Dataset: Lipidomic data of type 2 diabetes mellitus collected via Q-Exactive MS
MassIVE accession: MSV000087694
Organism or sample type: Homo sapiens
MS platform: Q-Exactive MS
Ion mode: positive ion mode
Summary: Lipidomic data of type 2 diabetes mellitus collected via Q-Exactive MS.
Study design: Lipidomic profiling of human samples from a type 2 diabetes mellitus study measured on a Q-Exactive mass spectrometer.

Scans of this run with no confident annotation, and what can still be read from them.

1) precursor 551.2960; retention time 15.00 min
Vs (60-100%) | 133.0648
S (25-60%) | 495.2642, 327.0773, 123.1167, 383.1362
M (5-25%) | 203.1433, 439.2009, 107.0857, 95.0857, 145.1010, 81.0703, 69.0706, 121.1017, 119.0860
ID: Low-mass fragments fit 145.1010 C11H13+, 133.0648 C9H9O+, 123.1167 C9H15+, 121.1017 C9H13+, 119.0860 C9H11+, 107.0857 C8H11+, 95.0857 C7H11+, 81.0703 C6H9+.

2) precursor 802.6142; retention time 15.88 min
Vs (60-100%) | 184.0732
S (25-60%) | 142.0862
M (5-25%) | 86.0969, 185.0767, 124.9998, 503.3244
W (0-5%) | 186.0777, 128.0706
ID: Low-mass fragments fit 142.0862 C7H12NO2+, 86.0969 C5H12N+.

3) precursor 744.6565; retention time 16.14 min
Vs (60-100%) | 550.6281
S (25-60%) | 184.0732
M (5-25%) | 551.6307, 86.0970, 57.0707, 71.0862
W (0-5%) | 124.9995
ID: Low-mass fragments fit 86.0970 C5H12N+, 71.0862 C5H11+.
